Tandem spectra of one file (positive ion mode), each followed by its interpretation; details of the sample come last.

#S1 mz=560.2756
120.091:6
129.114:3
141.112:17 C6H13N4+
155.092:4
169.107:17
171.084:5
185.170:11
189.094:3
201.131:4 C14H17O+
213.163:7
217.136:8 C13H17N2O+
219.138:4
226.157:2
242.118:3
245.120:100 C15H17O3+
246.122:13
298.159:6
316.171:5
342.203:2
392.186:7
393.185:3
Interpretation: Tentatively CC(N)C(=O)N1CCCC1C(=O)NC(Cc1ccccc1)C(=O)N1CCCC1C(=O)NC(CCC(=O)O)C(=O)O or a related isomer (C27H37N5O8, [M+H]+). A better scan would help confirm this. Estimated probability 0.61. Eluted at 2.7 min.
Ranked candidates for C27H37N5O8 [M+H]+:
CC(N)C(=O)N1CCCC1C(=O)NC(Cc1ccccc1)C(=O)N1CCCC1C(=O)NC(CCC(=O)O)C(=O)O 61%
not listed 39%

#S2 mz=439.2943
98.072:4 C4H8N3+
116.082:3
126.065:3
171.084:2
183.158:28
184.160:4
195.122:4
211.152:26 C16H19+
212.155:5
213.133:2
229.162:100 C16H21O+
230.166:10
231.162:2
326.213:70
327.215:11
328.216:2
Interpretation: Ion C22H39N4O5+, likely [M+H]+ of C22H38N4O5; structure open. A better scan would help confirm this. Estimated probability 0.71. Eluted at 3.0 min.

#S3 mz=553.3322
120.092:5
171.089:5 C6H11N4O2+
200.148:26
229.162:74 C16H21O+
230.167:10
263.144:9 C19H19O+
326.211:100
327.211:17
360.199:5
Interpretation: Ion C26H45N6O7+, likely [M+H]+ of C26H44N6O7; structure open. A better scan would help confirm this. Estimated probability 0.79. Eluted at 3.1 min.
Ranked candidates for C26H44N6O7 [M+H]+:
CCC(C)C(NC(=O)C(N)CC(N)=O)C(=O)N1CCCC1C(=O)N1CCCC1C(=O)NC(CC(C)C)C(=O)O 26%
CCC(C)C(NC(=O)C1CCCN1C(=O)C1CCCN1C(=O)C(NC(=O)C(N)CC(N)=O)C(C)CC)C(=O)O (in silico) 4%
not listed 70%

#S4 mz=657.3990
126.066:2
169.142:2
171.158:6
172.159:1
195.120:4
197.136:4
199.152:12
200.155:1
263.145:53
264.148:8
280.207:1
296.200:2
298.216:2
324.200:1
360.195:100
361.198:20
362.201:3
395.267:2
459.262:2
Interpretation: [M+H]+ of C34H52N6O7; probably CC(C)C(N)C(=O)NC(C(=O)NC(C(=O)N1CCCC1C(=O)N1CCCC1C(=O)NC(Cc1ccccc1)C(=O)O)C(C)C)C(C)C or a near isomer. Estimated probability 0.76. Eluted at 3.6 min.
Ranked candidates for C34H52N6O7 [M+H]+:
CC(C)C(N)C(=O)NC(C(=O)NC(C(=O)N1CCCC1C(=O)N1CCCC1C(=O)NC(Cc1ccccc1)C(=O)O)C(C)C)C(C)C 76%
not listed 24%

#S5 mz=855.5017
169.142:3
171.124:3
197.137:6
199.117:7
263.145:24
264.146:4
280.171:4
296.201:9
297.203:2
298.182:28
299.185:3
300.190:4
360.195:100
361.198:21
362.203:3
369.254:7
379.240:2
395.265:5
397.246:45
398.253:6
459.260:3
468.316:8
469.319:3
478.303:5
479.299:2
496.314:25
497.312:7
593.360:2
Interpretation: Ion C43H67N8O10+, likely [M+H]+ of C43H66N8O10; structure open. Estimated probability 0.72. Eluted at 3.8 min.
Ranked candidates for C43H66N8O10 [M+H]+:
CC(C)C(NC(=O)C(NC(=O)C1CCCN1C(=O)C(N)C(C)O)C(C)C)C(=O)NC(C(=O)N1CCCC1C(=O)N1CCCC1C(=O)NC(Cc1ccccc1)C(=O)O)C(C)C 16%
not listed 84%

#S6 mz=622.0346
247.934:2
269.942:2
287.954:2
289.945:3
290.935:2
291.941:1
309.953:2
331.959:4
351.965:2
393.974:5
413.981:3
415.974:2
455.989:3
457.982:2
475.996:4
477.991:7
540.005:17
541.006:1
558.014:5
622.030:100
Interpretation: Reads as inorganic or metal-containing ion. A better scan would help confirm this. Estimated probability 0.72. Eluted at 4.6 min.

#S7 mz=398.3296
98.071:7
138.138:15
156.071:4
184.141:23
185.147:5
212.134:6
352.325:100 C22H42NO2+ loss of CH2O2
353.327:30
398.328:15 precursor
Interpretation: Tentative composition C23H44NO4+. Estimated probability 0.73. Eluted at 7.3 min.

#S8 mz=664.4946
95.094:2
109.113:3
121.113:2
123.128:3
137.141:2
207.216:3
219.219:1
225.229:3
268.270:11
269.274:2
285.249:9
299.261:14 C18H35O3+
300.268:3
509.452:1
521.455:17
522.459:8
523.472:100 C33H63O4+
524.475:37
525.477:8
Interpretation: Tentative composition C35H71NO8P+. A better scan would help confirm this. Estimated probability 0.70. Eluted at 9.5 min.

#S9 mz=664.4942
95.097:4
97.112:1
109.112:3
111.128:1
123.128:2
137.141:2
151.153:1
205.202:1
207.218:4
225.226:2
254.256:1
268.269:10
269.273:3
280.264:1
285.247:5
299.262:10 C18H35O3+
300.268:3
359.035:2
521.456:6
522.459:3
523.472:100 C33H63O4+
524.473:34
525.478:6
Interpretation: Lipid PE 30:0 (C35H70NO8P, [M+H]+); chains and positions are not fixed. A better scan would help confirm this. Estimated probability 0.90. Eluted at 10.7 min.

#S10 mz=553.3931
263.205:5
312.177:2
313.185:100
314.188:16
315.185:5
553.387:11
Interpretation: Ion C30H58NaO5S+, likely [M+Na]+ of C30H58O5S; structure open. Estimated probability 0.70. Eluted at 11.4 min.
Ranked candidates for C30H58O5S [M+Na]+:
Didodecyl 3,3'-sulphinylbispropionate, CCCCCCCCCCCCOC(=O)CC[S+]([O-])CCC(=O)OCCCCCCCCCCCC 37%
not listed 63%

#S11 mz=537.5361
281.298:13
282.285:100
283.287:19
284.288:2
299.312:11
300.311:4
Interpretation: The ion is C34H69N2O2+. Some main peaks are unassigned, so the spectrum may be mixed. Eluted at 11.6 min.

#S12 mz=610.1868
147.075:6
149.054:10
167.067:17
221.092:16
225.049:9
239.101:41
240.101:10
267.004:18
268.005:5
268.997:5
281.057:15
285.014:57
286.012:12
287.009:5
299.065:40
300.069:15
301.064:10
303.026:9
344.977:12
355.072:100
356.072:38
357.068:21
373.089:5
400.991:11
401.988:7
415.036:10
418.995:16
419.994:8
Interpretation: Reads as siloxane background ion. A better scan would help confirm this. Estimated probability 0.93. Eluted at 12.1 min.

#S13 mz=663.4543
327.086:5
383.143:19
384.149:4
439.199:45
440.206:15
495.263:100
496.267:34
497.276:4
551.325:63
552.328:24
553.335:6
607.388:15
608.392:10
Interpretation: Likely Tris(2,4-di-tert-butylphenyl)phosphate, CC(C)(C)c1ccc(OP(=O)(Oc2ccc(C(C)(C)C)cc2C(C)(C)C)Oc2ccc(C(C)(C)C)cc2C(C)(C)C)c(C(C)(C)C)c1 (C42H63O4P, [M+H]+). Eluted at 12.3 min.

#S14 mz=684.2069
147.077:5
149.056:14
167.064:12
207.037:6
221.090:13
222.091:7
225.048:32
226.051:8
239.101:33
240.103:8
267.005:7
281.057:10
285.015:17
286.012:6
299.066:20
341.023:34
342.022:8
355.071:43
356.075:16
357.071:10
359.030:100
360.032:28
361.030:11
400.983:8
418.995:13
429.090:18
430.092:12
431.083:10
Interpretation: Reads as siloxane background ion. A better scan would help confirm this. Estimated probability 0.93. Eluted at 12.6 min.

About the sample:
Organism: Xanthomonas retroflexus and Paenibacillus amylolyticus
Acquired on: microTOF LC
Preparation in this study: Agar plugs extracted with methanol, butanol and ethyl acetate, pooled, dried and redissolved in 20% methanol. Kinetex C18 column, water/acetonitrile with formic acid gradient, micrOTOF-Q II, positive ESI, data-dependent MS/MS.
Sample metadata: treatment: co-culture interaction zone; medium: 50% tryptic soy agar; extract: pooled methanol, butanol and ethyl acetate; time: 48 h
Title: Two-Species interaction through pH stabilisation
Tags: Metabolomics, Bacteria
MassIVE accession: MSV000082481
